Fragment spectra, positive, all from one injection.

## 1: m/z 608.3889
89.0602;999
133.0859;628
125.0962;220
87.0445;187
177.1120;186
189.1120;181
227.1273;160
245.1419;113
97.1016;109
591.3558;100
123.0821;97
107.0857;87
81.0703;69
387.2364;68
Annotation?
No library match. No formula scored well. By mass alone: 125.0962 C8H13O+, 107.0857 C8H11+, 97.1016 C7H13+, 89.0602 C4H9O2+, 87.0445 C4H7O2+, 81.0703 C6H9+. Commonly read as 89.0602 (polyethylene glycol unit), though other structures fit. Retention time: 4.3 min.

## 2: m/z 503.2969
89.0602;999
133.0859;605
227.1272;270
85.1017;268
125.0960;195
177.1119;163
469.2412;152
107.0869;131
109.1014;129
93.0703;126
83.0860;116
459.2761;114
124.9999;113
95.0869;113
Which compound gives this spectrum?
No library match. Tentative formulas, best first: C27H44NaO7+ 0.14. By mass alone: 109.1014 C8H13+, 93.0703 C7H9+, 89.0602 C4H9O2+, 85.1017 C6H13+, 83.0860 C6H11+. Commonly read as 89.0602 (polyethylene glycol unit), though other structures fit. Retention time: 4.3 min.

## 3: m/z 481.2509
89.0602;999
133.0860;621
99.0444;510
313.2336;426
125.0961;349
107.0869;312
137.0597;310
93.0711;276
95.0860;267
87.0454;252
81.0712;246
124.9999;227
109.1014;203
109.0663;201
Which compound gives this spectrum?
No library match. No formula scored well. By mass alone: 109.1014 C8H13+, 99.0444 C5H7O2+, 95.0860 C7H11+, 89.0602 C4H9O2+. Commonly read as 89.0602 (polyethylene glycol unit), though other structures fit. Retention time: 4.3 min.

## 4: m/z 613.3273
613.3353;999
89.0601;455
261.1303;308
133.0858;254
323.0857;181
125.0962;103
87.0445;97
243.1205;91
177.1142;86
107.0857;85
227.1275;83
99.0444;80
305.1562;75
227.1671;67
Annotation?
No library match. No formula scored well. By mass alone: 107.0857 C8H11+, 99.0444 C5H7O2+, 89.0601 C4H9O2+, 87.0445 C4H7O2+. Commonly read as 89.0601 (polyethylene glycol unit), though other structures fit. Retention time: 4.4 min.

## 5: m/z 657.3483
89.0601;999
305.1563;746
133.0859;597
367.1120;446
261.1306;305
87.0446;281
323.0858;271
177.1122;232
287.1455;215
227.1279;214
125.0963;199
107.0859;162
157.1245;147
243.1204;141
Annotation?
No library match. No formula scored well. By mass alone: 125.0963 C8H13O+, 107.0859 C8H11+, 89.0601 C4H9O2+, 87.0446 C4H7O2+. Commonly read as 89.0601 (polyethylene glycol unit), though other structures fit. Retention time: 4.4 min.

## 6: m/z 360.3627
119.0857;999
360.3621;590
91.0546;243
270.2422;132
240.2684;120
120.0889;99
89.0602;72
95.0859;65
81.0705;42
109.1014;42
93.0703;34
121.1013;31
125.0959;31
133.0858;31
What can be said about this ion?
Tentatively Cetalkonium, CCCCCCCCCCCCCCCC[N+](C)(C)Cc1ccccc1 or a related isomer (C25H46N, [M]+). (p = 0.53). Retention time: 4.4 min.
Annotated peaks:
- 360.3621 C25H46N+ precursor
- 240.2684 C16H34N+ (loss of C9H12)
- 119.0857 C9H11+
- 109.1014 C8H13+
- 95.0859 C7H11+
- 91.0546 C7H7+
- 81.0705 C6H9+

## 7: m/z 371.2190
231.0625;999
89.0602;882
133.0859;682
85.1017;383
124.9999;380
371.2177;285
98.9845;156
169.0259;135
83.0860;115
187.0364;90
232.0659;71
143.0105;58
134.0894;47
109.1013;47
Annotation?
Ion C16H36O7P+, likely [M+H]+ of C16H35O7P; structure open. (p = 0.83). Retention time: 4.4 min.
Structure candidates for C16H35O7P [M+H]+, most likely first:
- 2-[2-(2-decoxyethoxy)ethoxy]ethyl dihydrogen phosphate, CCCCCCCCCCOCCOCCOCCOP(=O)(O)O (in silico): 0.21
- other: 0.79
Annotated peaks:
- 371.2177 C16H36O7P+ precursor
- 231.0625 C6H16O7P+ (loss of C10H20)
- 187.0364 C4H12O6P+ (loss of C12H24O)
- 169.0259 C4H10O5P+
- 143.0105 C2H8O5P+
- 124.9999 C2H6O4P+
- 109.1013 C8H13+
- 98.9845 H4O4P+
- 89.0602 C4H9O2+
- 85.1017 C6H13+
- 83.0860 C6H11+

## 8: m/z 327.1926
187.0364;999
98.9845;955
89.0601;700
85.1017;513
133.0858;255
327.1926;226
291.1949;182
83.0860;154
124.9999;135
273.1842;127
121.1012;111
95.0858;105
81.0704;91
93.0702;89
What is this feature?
Best ion formula, uncertain: C14H32O6P+. The call may need more than this one scan. (p = 0.55). Retention time: 4.5 min.
Annotated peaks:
- 327.1926 C14H32O6P+ precursor
- 187.0364 C4H12O6P+ (loss of C10H20)
- 124.9999 C2H6O4P+
- 121.1012 C9H13+
- 98.9845 H4O4P+
- 95.0858 C7H11+
- 93.0702 C7H9+
- 89.0601 C4H9O2+
- 85.1017 C6H13+
- 83.0860 C6H11+
- 81.0704 C6H9+

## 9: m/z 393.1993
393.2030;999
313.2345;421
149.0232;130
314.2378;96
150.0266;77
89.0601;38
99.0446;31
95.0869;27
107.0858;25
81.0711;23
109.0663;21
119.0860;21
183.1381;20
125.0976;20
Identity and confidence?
Best ion formula, uncertain: C16H35NaO7P+. This ion alone may not settle the call. (p = 0.68). Retention time: 4.5 min.
Annotated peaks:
- 393.2030 C16H35NaO7P+ precursor
- 313.2345 C16H34NaO4+ (loss of HPO3)
- 183.1381 C11H19O2+
- 119.0860 C9H11+
- 107.0858 C8H11+
- 99.0446 C5H7O2+
- 89.0601 C4H9O2+

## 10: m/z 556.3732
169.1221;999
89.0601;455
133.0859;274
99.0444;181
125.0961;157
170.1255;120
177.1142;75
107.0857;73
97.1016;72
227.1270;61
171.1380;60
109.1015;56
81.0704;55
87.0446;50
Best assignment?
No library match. No formula scored well. By mass alone: 109.1015 C8H13+, 107.0857 C8H11+, 99.0444 C5H7O2+, 97.1016 C7H13+, 89.0601 C4H9O2+, 87.0446 C4H7O2+, 81.0704 C6H9+. Commonly read as 89.0601 (polyethylene glycol unit), though other structures fit. Retention time: 4.5 min.

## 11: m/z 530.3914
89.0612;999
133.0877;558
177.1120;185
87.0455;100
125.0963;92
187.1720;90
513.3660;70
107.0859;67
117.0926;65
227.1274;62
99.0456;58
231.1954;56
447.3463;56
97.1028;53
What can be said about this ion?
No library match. No formula scored well. By mass alone: 125.0963 C8H13O+, 107.0859 C8H11+. Retention time: 4.5 min.

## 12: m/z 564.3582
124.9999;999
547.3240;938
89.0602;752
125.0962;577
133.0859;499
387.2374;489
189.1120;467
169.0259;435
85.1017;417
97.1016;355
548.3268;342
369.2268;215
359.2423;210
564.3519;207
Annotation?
Best ion formula, uncertain: C24H54NO13+. (p = 0.69). Retention time: 4.7 min.
Annotated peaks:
- 189.1120 C9H17O4+
- 125.0962 C8H13O+
- 97.1016 C7H13+
- 89.0602 C4H9O2+
- 85.1017 C6H13+

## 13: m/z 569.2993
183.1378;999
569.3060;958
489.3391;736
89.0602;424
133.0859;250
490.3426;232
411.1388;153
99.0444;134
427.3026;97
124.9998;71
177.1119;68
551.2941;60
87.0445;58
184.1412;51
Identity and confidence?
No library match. No formula scored well. By mass alone: 99.0444 C5H7O2+, 89.0602 C4H9O2+, 87.0445 C4H7O2+. Commonly read as 89.0602 (polyethylene glycol unit), though other structures fit. Retention time: 4.8 min.

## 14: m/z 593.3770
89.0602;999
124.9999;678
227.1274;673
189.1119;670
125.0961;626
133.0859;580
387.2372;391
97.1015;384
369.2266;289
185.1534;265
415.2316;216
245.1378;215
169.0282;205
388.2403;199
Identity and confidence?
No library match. No formula scored well. By mass alone: 97.1015 C7H13+, 89.0602 C4H9O2+. Commonly read as 89.0602 (polyethylene glycol unit), though other structures fit. Retention time: 4.9 min.

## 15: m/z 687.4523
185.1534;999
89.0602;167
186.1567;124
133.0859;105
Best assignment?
Best ion formula, uncertain: C33H67O14+. (p = 0.51). Retention time: 4.9 min.
Structure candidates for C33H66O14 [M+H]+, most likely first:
- CCCCCCCCC(=O)OCCOCCOCCOCCOCCOCCOCCOCCOCCOCCOCCOCCO: 0.42
- other: 0.58
Annotated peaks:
- 185.1534 C11H21O2+
- 89.0602 C4H9O2+

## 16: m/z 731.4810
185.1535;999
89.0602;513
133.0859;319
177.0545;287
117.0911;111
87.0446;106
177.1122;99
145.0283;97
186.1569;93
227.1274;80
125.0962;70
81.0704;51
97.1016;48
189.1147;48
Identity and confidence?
Best ion formula, uncertain: C35H71O15+. This ion alone may not settle the call. (p = 0.70). Retention time: 5.0 min.
Annotated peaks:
- 227.1274 C12H19O4+
- 185.1535 C11H21O2+
- 177.0545 C10H9O3+
- 145.0283 C9H5O2+
- 125.0962 C8H13O+
- 117.0911 C6H13O2+
- 97.1016 C7H13+
- 89.0602 C4H9O2+
- 87.0446 C4H7O2+
- 81.0704 C6H9+

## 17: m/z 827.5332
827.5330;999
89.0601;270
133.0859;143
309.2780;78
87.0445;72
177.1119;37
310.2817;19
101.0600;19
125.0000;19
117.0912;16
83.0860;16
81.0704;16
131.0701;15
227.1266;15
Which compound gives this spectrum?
Ion C39H80NaO16+, likely [M+Na]+ of C39H80O16; structure open. This ion alone may not settle the call. (p = 0.71). Retention time: 5.0 min.
Annotated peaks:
- 827.5330 C39H80NaO16+ precursor
- 227.1266 C10H20NaO4+
- 131.0701 C6H11O3+
- 117.0912 C6H13O2+
- 101.0600 C5H9O2+
- 89.0601 C4H9O2+
- 87.0445 C4H7O2+
- 83.0860 C6H11+
- 81.0704 C6H9+

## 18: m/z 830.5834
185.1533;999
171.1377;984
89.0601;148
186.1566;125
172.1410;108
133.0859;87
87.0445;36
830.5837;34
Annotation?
Tentatively CCCCCCCCC(=O)OCCOCCOCCOCCOCCOCCOCCOCCOCCOCCOCCOCCOC(=O)CCCCCCC or a related isomer (C41H80O15, [M+NH4]+). (p = 0.50). Retention time: 5.7 min.
Structure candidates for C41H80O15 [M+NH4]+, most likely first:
- CCCCCCCCC(=O)OCCOCCOCCOCCOCCOCCOCCOCCOCCOCCOCCOCCOC(=O)CCCCCCC: 0.15
- CCCCCCCCC(=O)OCCOCCOCCOCCOCCOCCOCCOCCOCCOCCOCCOCCOC(=O)C(CC)CCCC: 0.09
- other: 0.76
Annotated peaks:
- 830.5837 C41H84NO15+ precursor
- 185.1533 C11H21O2+
- 171.1377 C10H19O2+
- 89.0601 C4H9O2+

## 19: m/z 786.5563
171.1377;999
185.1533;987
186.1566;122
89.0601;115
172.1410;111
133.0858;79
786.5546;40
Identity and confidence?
[M+NH4]+ of C39H76O14, probably CCCCCCCCC(=O)OCCOCCOCCOCCOCCOCCOCCOCCOCCOCCOCCOC(=O)CCCCCCC. (p = 0.76). Retention time: 5.7 min.
Structure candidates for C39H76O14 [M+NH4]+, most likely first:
- CCCCCCCCC(=O)OCCOCCOCCOCCOCCOCCOCCOCCOCCOCCOCCOC(=O)CCCCCCC: 0.76
- CCCCCCCCC(=O)OCCOCCOCCOCCOCCOCCOCCOCCOCCOCCOCCOC(=O)C(CC)CCCC: 0.05
- other: 0.19
Annotated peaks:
- 786.5546 C39H80NO14+ precursor
- 185.1533 C11H21O2+
- 171.1377 C10H19O2+
- 89.0601 C4H9O2+

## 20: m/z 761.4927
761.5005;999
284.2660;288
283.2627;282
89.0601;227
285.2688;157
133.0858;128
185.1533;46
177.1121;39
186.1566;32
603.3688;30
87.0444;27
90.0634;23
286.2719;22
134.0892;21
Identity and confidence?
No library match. No formula scored well. By mass alone: 89.0601 C4H9O2+, 87.0444 C4H7O2+. Commonly read as 89.0601 (polyethylene glycol unit), though other structures fit. Retention time: 5.8 min.

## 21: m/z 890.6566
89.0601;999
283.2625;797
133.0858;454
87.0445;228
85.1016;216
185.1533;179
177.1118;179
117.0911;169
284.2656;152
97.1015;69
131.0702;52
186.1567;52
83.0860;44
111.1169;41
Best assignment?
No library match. No formula scored well. By mass alone: 97.1015 C7H13+, 89.0601 C4H9O2+, 87.0445 C4H7O2+, 85.1016 C6H13+. Commonly read as 89.0601 (polyethylene glycol unit), though other structures fit. Retention time: 5.8 min.

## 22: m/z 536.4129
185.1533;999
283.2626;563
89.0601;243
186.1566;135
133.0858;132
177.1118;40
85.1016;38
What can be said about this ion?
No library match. Tentative formulas, best first: C28H58NO8+ 0.24. By mass alone: 89.0601 C4H9O2+. Commonly read as 89.0601 (polyethylene glycol unit), though other structures fit. Retention time: 5.9 min.

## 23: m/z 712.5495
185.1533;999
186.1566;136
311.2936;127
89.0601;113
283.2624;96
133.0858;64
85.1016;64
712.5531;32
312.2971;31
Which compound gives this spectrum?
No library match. Tentative formulas, best first: C44H74NO6+ 0.63. The first would be C44H70O6 as [M+NH4]+. Assuming C44H74NO6+: assigned ions: 311.2936 C20H39O2+, 283.2624 C18H35O2+, 185.1533 C11H21O2+, 85.1016 C6H13+. Retention time: 6.0 min.

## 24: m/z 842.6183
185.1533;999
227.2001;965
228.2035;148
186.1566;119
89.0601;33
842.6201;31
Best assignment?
Best ion formula, uncertain: C43H88NO14+. (p = 0.60). Retention time: 6.0 min.
Structure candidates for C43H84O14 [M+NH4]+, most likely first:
- CCCCCCCCCCCC(=O)OCCOCCOCCOCCOCCOCCOCCOCCOCCOCCOCCOC(=O)CCCCCCCC: 0.12
- other: 0.88
Annotated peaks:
- 842.6201 C43H88NO14+ precursor
- 227.2001 C14H27O2+
- 185.1533 C11H21O2+

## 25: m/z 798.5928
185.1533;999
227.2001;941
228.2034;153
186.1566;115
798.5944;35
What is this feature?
Best ion formula, uncertain: C41H84NO13+. Likely class: Glycerolipids. (p = 0.74). Retention time: 6.0 min.
Structure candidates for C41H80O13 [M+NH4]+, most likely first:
- CCCCCCCCCCCC(=O)OCCOCCOCCOCCOCCOCCOCCOCCOCCOCCOC(=O)CCCCCCCC: 0.14
- other: 0.86
Annotated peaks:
- 798.5944 C41H84NO13+ precursor
- 227.2001 C14H27O2+
- 185.1533 C11H21O2+

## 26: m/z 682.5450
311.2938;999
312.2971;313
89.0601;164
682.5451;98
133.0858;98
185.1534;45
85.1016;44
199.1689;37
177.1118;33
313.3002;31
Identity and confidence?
Tentatively CCCCCCCCCCCCCCCCCC(=O)OCCOCCOCCOCCOCCOCCOCCOCCOCC or a related isomer (C36H72O10, [M+NH4]+). Likely class: Fatty Acyls. (p = 0.67). Retention time: 6.0 min.
Structure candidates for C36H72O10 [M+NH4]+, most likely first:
- CCCCCCCCCCCCCCCCCC(=O)OCCOCCOCCOCCOCCOCCOCCOCCOCC: 0.67
- CCCCCCCCC=CCCCCCCCCOCCOCCOCCOCCOCCOCCOCCOCCOCCO: 0.04
- other: 0.29
Annotated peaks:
- 682.5451 C36H76NO10+ precursor
- 311.2938 C20H39O2+
- 185.1534 C11H21O2+
- 85.1016 C6H13+

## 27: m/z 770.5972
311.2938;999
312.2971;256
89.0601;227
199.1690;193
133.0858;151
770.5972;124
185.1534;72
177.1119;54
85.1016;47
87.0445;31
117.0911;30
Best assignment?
Tentatively CCCCCCCCCCCCCCCCCC(=O)OCCOCCOCCOCCOCCOCCOCCOCCOCCOCCOCC or a related isomer (C40H80O12, [M+NH4]+). (p = 0.58). Retention time: 6.0 min.
Structure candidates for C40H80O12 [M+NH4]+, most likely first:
- CCCCCCCCCCCCCCCCCC(=O)OCCOCCOCCOCCOCCOCCOCCOCCOCCOCCOCC: 0.58
- other: 0.42
Annotated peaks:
- 770.5972 C40H84NO12+ precursor
- 311.2938 C20H39O2+
- 199.1690 C12H23O2+
- 185.1534 C11H21O2+
- 89.0601 C4H9O2+
- 85.1016 C6H13+

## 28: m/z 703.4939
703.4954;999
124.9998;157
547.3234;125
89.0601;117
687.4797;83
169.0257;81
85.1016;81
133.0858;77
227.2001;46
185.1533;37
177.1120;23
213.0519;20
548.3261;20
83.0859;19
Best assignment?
Tentatively CCCCCCCCCCCCCCCCCC(=O)OCCOCCOCCOCCOCCOCCOCCOCCOCCO or a related isomer (C36H72O11, [M+Na]+). Likely class: Fatty Acyls. This ion alone may not settle the call. (p = 0.68). Retention time: 6.1 min.
Annotated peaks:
- 703.4954 C36H72NaO11+ precursor
- 227.2001 C14H27O2+
- 185.1533 C11H21O2+
- 89.0601 C4H9O2+
- 85.1016 C6H13+
- 83.0859 C6H11+

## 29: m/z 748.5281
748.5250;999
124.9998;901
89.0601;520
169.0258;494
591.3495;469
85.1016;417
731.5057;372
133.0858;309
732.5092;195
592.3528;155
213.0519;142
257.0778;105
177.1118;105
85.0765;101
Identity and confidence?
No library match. No formula scored well. Neutral losses: NH3 to 731.5057. By mass alone: 89.0601 C4H9O2+, 85.1016 C6H13+, 85.0765 C4H9N2+. Commonly read as 89.0601 (polyethylene glycol unit), though other structures fit. Retention time: 6.1 min.

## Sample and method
Listed for the study as a whole: Homo sapiens, environmental samples
Mass spectrometer: Orbitrap (Q-Exactive)
Study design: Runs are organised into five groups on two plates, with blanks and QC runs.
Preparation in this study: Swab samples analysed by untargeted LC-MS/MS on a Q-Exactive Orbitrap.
Material: swab
